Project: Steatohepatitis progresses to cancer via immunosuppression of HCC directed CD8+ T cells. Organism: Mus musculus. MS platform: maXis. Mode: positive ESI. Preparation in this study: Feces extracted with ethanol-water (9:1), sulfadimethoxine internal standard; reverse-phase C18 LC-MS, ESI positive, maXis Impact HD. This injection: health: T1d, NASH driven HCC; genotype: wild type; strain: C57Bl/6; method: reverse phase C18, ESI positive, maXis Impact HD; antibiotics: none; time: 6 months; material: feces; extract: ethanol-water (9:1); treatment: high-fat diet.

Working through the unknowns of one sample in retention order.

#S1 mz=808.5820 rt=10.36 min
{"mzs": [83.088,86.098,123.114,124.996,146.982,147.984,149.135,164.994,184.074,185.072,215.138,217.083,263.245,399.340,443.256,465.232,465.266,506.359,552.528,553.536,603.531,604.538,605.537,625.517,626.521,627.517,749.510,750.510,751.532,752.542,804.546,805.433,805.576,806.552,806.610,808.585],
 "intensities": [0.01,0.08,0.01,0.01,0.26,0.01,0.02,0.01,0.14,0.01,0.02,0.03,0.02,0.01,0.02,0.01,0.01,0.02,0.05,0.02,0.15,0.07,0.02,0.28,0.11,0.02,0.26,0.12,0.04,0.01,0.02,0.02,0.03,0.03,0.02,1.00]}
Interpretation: Composition C44H84NNaO8P+; not identified further. Class: Glycerophospholipids. Confidence 0.95.
Peak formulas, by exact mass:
- 808.585 = C44H84NNaO8P+ precursor
- 750.510 = C40H74NNaO8P+ loss of C4H10
- 749.510 = C41H75NaO8P+ loss of C3H9N
- 603.531 = C37H72NaO4+
- 506.359 = C24H54NNaO6P+
- 146.982 = C2H5NaO4P+

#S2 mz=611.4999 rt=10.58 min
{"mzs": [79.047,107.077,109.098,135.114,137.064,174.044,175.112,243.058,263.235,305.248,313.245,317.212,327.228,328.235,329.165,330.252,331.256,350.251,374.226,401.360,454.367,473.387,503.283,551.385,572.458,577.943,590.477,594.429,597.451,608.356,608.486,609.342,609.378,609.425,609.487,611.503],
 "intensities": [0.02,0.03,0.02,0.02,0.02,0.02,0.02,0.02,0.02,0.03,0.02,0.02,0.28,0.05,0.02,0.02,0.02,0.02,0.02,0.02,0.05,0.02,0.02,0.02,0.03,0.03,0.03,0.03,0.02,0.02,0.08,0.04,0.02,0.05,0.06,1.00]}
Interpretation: Tentative composition C38H68NaO4+. This ion alone may not settle the call.

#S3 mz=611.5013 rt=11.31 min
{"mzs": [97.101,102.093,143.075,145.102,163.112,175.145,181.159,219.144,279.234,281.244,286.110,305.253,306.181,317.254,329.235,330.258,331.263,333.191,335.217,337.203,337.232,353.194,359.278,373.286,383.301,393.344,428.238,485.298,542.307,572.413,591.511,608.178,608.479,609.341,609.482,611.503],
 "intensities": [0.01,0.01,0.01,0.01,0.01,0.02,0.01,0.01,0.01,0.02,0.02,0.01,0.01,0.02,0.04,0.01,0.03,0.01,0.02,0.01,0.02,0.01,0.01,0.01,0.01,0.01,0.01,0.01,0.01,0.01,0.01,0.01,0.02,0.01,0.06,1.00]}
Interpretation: Fragments with one fitting formula: 163.112 C11H15O+, 145.102 C11H13+, 97.101 C7H13+. No confident formula. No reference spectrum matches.

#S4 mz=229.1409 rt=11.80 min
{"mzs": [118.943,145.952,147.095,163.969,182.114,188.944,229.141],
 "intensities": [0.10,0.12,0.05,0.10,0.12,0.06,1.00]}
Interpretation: Tentative composition C10H22NaO4+.

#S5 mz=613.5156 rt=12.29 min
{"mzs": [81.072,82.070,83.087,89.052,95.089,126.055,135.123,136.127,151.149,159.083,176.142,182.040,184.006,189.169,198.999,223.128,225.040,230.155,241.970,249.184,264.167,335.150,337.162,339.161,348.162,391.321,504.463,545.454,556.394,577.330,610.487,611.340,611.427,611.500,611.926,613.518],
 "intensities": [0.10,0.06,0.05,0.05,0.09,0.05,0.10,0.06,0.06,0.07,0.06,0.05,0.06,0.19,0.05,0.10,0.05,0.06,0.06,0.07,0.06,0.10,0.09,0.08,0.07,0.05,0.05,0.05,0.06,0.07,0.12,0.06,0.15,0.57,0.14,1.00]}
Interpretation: Tentative composition C38H70NaO4+. This ion alone may not settle the call.

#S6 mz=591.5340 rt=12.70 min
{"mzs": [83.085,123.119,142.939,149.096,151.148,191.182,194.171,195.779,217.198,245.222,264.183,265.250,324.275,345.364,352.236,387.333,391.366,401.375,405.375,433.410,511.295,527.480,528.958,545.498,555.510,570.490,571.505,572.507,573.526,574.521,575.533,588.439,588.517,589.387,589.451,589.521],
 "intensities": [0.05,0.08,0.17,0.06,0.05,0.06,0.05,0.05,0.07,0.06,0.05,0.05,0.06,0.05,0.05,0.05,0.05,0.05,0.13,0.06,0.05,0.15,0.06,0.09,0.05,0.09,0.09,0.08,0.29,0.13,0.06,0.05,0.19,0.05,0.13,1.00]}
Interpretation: Composition C38H71O4+; not identified further.

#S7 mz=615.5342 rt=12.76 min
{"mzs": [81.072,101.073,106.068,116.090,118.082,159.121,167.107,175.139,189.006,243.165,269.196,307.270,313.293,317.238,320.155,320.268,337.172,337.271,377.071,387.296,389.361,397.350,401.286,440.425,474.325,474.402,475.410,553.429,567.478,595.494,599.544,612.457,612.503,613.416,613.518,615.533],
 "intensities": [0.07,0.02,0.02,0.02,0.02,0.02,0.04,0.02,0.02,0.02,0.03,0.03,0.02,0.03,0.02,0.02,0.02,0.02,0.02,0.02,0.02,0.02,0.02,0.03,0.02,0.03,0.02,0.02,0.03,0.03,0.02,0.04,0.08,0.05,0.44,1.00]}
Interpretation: Tentative composition C40H71O4+. A better scan would help confirm this.

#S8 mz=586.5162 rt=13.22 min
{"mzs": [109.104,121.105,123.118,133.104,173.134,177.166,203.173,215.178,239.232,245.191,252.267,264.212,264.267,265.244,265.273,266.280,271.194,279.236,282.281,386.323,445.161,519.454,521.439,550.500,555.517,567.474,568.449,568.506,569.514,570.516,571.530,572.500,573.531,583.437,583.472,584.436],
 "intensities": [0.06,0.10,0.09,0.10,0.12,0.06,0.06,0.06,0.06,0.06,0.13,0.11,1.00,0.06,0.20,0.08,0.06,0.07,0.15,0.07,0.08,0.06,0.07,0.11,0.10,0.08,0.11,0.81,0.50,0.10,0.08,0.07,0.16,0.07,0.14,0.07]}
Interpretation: Tentative composition C36H69NNaO3+. Confidence 0.58.
Peak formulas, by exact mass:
- 568.506 = C36H67NNaO2+ loss of H2O
- 282.281 = C18H36NO+
- 264.267 = C16H35NNa+
- 245.191 = C17H25O+
- 173.134 = C13H17+
- 123.118 = C9H15+

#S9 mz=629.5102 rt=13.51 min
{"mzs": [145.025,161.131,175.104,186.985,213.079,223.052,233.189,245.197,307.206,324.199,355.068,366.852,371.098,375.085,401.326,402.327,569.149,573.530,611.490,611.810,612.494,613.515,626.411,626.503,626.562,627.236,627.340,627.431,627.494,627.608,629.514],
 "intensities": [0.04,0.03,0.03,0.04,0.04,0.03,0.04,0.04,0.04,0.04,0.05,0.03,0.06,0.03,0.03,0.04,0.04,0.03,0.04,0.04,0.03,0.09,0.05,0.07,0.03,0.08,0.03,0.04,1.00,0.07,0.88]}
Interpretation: Tentative composition C40H69O5+. A better scan would help confirm this.

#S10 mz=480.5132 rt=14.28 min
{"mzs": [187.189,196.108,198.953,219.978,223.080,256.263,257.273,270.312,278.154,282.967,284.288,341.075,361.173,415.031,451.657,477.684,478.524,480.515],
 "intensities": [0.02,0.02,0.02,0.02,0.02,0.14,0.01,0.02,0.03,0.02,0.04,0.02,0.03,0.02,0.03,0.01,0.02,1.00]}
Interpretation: Tentative composition C32H66NO+.

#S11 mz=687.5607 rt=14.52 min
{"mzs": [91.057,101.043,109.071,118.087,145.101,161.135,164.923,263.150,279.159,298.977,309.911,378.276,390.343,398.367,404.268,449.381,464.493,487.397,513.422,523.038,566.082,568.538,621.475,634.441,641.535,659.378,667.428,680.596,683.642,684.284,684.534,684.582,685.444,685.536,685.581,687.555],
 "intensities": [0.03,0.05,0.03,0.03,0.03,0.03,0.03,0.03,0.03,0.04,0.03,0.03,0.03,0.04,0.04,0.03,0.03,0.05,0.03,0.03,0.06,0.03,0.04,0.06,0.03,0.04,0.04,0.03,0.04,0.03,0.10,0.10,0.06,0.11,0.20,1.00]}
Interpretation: Fragments with one fitting formula: 145.101 C11H13+, 118.087 C5H12NO2+. No confident formula. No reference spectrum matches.

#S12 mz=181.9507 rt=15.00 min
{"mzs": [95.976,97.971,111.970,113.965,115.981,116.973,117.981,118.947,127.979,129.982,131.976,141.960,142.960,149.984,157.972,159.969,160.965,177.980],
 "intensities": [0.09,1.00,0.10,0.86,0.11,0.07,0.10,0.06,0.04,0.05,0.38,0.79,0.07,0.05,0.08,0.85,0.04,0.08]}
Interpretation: Likely inorganic or metal-containing ion. Confidence 0.80.

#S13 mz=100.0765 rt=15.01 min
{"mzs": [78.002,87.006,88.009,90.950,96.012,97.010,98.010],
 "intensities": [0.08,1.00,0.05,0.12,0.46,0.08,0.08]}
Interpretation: Tentative composition C5H10NO+. Some main peaks are unassigned, so the spectrum may be mixed.

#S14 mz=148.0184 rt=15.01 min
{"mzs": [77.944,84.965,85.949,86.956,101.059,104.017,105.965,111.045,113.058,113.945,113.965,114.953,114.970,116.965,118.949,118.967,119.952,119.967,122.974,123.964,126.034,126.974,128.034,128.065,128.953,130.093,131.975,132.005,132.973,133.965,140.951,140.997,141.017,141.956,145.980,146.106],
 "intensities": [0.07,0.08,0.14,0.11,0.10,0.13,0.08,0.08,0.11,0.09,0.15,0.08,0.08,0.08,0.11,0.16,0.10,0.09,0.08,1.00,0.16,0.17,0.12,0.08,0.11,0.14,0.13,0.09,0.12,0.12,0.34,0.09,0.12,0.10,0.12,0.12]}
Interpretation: Likely inorganic or metal-containing ion. Confidence 0.65.
